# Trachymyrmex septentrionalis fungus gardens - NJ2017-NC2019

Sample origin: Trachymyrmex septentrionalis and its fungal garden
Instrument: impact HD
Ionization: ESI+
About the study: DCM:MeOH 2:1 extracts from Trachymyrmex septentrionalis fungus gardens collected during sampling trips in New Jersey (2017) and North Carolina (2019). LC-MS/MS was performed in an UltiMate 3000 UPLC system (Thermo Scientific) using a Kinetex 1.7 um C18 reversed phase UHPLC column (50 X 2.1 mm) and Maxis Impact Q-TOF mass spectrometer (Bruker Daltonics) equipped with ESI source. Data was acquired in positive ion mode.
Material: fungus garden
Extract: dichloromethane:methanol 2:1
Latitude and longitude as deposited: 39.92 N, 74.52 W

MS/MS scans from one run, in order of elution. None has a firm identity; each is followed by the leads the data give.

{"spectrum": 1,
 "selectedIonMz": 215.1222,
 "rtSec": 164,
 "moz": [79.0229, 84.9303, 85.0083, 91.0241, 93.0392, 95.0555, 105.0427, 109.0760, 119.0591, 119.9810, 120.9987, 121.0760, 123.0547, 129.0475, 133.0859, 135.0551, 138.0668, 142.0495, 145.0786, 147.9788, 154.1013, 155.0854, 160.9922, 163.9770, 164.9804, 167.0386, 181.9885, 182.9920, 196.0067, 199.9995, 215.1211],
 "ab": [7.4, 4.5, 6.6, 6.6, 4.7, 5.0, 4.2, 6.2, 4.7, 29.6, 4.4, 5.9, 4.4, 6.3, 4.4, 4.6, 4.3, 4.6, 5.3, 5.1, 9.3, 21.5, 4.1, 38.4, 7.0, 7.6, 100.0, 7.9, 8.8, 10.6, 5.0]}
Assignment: Low-mass fragments fit 109.0760 C6H9N2+.

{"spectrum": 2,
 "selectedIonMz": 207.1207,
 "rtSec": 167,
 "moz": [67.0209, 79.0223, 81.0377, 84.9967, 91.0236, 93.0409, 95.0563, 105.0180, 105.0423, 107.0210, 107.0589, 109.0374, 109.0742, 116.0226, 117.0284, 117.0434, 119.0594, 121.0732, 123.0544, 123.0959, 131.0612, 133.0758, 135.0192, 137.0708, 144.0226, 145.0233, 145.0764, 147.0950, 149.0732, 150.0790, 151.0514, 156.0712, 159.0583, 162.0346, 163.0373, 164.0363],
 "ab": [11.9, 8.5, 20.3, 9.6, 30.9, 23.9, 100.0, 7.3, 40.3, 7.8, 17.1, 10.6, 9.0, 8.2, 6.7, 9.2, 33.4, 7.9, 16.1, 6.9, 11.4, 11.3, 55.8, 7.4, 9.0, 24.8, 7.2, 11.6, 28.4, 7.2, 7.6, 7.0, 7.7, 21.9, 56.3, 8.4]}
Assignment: Low-mass fragments fit 105.0180 C3H5O4+.

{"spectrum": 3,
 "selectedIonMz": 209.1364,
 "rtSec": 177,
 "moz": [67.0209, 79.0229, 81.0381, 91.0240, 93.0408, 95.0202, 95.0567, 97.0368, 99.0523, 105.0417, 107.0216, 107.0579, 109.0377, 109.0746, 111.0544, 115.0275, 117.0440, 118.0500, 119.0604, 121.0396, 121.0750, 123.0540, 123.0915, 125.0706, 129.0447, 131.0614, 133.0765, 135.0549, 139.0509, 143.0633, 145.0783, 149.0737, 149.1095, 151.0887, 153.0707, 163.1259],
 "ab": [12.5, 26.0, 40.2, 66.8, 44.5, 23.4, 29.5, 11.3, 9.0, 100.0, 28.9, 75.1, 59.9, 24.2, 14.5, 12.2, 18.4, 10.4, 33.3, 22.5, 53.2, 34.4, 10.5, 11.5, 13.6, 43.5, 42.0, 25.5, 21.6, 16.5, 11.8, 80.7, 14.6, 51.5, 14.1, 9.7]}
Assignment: Not annotated.

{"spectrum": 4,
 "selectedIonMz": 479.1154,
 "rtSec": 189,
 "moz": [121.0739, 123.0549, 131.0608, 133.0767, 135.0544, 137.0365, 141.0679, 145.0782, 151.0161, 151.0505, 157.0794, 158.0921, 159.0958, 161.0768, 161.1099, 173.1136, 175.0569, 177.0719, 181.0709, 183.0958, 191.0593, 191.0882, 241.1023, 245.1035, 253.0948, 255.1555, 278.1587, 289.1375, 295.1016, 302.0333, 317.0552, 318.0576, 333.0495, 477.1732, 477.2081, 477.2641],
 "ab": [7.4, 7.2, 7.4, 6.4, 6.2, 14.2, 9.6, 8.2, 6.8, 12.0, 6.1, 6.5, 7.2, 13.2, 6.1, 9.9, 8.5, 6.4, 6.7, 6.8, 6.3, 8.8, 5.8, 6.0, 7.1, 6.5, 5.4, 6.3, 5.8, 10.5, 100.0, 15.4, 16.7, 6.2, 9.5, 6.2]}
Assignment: Low-mass fragments fit 158.0921 C6H12N3O2+, 131.0608 C8H7N2+, 123.0549 C6H7N2O+.

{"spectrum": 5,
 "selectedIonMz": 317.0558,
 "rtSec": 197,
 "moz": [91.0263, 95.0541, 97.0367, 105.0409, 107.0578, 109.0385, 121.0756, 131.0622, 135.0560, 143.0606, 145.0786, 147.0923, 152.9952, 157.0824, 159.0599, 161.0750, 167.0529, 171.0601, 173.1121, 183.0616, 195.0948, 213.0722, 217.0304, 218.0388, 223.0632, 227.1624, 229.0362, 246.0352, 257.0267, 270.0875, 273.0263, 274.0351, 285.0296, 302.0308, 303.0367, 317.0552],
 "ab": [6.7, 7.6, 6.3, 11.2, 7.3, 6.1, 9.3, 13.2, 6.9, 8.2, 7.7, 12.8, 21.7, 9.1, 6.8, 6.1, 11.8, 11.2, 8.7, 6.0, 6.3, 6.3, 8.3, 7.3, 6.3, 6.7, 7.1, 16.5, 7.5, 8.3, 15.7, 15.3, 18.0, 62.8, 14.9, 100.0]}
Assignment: Neutral losses: CH4O to 285.0296. Low-mass fragments fit 121.0756 C7H9N2+.

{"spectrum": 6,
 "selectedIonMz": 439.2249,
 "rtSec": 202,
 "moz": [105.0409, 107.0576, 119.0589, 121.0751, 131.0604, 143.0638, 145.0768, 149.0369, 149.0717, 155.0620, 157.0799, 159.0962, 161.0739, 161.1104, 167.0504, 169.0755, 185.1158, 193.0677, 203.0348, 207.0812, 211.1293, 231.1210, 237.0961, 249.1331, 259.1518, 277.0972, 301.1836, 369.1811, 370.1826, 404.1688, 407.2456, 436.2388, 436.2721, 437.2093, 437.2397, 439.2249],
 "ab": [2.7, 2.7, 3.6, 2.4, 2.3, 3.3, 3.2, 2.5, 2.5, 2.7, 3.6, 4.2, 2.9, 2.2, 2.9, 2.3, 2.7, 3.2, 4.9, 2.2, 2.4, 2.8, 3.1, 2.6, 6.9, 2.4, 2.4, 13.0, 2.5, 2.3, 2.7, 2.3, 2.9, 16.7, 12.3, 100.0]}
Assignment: Low-mass fragments fit 131.0604 C8H7N2+.

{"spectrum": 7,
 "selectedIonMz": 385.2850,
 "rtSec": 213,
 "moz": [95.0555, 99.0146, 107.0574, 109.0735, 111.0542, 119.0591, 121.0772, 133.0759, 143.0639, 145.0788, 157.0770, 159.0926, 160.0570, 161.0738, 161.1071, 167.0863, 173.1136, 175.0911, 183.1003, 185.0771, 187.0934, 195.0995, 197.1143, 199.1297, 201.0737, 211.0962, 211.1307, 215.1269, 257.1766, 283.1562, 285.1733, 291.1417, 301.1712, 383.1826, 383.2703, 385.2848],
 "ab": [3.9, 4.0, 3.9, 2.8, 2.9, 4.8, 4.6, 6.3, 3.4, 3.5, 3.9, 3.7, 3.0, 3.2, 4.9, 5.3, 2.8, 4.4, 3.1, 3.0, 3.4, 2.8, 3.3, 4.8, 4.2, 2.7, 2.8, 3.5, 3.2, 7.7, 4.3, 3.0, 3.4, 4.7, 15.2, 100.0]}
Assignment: Low-mass fragments fit 161.1071 C10H13N2+, 133.0759 C8H9N2+. Formula candidates: C24H37N2O2+ (score 0.08, explains 26%).

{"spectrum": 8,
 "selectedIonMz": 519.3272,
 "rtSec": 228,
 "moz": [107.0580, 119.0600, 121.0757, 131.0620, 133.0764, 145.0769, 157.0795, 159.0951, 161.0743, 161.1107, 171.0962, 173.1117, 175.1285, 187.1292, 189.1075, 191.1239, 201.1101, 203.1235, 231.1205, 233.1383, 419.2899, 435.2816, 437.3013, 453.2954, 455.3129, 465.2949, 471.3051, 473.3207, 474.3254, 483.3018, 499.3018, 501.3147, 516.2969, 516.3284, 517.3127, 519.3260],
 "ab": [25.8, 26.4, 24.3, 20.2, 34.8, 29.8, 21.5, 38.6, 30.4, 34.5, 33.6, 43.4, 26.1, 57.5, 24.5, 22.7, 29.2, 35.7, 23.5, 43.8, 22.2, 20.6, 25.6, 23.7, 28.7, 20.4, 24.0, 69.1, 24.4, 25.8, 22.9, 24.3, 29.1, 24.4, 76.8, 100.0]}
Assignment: Neutral losses: H2O to 501.3147, CH2O2 to 473.3207, 3 H2O to 465.2949. Low-mass fragments fit 133.0764 C8H9N2+, 121.0757 C7H9N2+, 119.0600 C7H7N2+.

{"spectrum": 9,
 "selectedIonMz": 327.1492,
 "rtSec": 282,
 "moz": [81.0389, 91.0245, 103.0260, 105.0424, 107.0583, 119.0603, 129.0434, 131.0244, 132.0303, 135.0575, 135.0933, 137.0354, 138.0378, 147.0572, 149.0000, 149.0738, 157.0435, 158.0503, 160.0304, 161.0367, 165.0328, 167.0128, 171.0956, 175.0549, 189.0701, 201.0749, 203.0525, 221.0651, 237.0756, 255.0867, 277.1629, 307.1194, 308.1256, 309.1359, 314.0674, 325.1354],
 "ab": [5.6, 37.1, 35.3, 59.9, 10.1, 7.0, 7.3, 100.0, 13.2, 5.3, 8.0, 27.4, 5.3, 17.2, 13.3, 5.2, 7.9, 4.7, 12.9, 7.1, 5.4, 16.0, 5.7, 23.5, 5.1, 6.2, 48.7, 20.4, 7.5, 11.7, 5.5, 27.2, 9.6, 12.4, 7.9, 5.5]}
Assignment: Low-mass fragments fit 119.0603 C7H7N2+. Formula candidates: C14H23N4O3S+ (score 0.10, explains 40%).

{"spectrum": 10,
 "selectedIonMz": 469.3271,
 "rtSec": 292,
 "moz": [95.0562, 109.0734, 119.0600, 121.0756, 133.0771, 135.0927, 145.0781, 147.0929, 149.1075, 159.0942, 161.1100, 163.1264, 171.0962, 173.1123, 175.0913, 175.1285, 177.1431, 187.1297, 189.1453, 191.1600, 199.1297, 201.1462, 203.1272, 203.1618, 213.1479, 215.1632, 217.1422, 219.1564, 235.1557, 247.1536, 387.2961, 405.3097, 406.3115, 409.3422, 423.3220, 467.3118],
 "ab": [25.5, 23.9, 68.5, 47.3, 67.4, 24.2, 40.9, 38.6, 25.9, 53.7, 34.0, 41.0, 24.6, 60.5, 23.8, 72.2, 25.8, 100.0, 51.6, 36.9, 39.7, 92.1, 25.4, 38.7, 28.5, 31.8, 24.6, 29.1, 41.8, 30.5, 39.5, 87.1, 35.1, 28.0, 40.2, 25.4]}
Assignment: Neutral losses: CH2O2 + H2O to 405.3097. Low-mass fragments fit 149.1075 C9H13N2+, 121.0756 C7H9N2+, 119.0600 C7H7N2+.

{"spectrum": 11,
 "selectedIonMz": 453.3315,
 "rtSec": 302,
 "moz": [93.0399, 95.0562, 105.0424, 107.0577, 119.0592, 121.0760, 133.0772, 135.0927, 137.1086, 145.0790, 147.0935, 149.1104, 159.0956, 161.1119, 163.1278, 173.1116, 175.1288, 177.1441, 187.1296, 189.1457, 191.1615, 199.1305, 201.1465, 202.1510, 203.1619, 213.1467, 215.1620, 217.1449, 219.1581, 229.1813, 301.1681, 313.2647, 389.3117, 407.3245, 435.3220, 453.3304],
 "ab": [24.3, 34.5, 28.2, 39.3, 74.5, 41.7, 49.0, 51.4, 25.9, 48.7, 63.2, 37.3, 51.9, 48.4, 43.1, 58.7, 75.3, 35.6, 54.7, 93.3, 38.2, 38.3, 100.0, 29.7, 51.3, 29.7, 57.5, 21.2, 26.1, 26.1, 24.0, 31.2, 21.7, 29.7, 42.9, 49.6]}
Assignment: Neutral losses: CH2O2 to 407.3245. Low-mass fragments fit 121.0760 C7H9N2+.

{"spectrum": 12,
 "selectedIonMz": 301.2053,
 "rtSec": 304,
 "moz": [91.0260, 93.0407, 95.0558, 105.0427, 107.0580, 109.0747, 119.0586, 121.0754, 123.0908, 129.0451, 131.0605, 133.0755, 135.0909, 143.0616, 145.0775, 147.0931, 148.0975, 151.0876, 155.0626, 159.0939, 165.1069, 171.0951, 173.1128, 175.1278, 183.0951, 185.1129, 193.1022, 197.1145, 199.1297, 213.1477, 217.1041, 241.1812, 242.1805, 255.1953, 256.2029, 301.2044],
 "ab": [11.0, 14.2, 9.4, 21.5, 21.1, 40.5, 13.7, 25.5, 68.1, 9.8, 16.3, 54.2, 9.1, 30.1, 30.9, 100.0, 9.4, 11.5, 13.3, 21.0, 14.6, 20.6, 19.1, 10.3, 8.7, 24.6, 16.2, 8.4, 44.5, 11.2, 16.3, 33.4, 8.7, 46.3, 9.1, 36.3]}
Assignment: No confident match or formula.

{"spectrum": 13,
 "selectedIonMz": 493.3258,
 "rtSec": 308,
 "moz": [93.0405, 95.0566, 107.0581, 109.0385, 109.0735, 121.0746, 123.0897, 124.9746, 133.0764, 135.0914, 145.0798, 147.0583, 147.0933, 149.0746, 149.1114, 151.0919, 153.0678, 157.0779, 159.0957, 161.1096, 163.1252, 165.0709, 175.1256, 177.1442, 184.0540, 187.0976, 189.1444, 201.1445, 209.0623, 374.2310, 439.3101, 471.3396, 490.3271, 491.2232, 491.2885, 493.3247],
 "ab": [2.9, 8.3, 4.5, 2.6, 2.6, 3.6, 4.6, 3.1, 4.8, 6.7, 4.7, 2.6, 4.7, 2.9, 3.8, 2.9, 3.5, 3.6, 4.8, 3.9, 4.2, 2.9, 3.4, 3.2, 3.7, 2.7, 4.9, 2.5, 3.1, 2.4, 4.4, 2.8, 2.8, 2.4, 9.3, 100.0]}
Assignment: Low-mass fragments fit 135.0914 C8H11N2+, 133.0764 C8H9N2+.

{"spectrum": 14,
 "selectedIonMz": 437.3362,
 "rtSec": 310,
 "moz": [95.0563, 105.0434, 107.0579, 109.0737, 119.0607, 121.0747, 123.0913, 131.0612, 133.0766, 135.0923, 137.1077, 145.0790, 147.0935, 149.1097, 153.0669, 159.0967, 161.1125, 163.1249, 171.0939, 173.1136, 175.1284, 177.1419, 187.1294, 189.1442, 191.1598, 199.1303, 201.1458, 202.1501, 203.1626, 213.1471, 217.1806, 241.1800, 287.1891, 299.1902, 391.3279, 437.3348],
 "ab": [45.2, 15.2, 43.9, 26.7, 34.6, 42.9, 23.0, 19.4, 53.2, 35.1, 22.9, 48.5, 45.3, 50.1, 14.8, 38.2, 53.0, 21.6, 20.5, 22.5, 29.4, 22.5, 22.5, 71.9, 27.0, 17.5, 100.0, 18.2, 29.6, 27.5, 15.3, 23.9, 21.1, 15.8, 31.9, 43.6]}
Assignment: Low-mass fragments fit 137.1077 C8H13N2+, 123.0913 C7H11N2+, 119.0607 C7H7N2+.

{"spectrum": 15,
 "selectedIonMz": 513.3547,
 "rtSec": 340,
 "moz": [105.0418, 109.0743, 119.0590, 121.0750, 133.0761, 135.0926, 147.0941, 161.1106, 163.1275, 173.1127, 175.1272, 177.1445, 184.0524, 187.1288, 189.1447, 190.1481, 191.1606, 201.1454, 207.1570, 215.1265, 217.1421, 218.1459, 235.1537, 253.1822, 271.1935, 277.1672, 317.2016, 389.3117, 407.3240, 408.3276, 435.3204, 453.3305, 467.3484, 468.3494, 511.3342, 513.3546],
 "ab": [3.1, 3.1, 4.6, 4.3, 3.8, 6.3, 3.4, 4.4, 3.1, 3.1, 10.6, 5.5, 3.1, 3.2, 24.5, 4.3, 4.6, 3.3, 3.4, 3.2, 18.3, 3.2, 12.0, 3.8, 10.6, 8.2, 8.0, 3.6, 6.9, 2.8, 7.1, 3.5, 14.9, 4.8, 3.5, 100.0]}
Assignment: Neutral losses: CH2O2 to 467.3484. Low-mass fragments fit 133.0761 C8H9N2+.

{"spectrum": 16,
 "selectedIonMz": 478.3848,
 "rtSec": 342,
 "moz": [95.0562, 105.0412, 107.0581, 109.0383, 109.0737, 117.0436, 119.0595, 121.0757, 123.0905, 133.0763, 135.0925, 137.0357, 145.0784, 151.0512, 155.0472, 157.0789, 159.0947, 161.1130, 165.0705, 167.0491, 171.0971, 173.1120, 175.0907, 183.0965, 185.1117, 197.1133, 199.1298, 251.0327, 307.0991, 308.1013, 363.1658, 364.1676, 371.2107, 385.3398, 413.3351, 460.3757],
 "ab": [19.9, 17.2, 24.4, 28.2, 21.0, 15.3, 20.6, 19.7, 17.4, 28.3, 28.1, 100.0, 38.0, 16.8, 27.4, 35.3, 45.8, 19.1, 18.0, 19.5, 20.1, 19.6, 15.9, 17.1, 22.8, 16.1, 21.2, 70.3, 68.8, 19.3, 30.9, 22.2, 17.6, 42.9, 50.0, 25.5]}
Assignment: Low-mass fragments fit 133.0763 C8H9N2+, 121.0757 C7H9N2+.
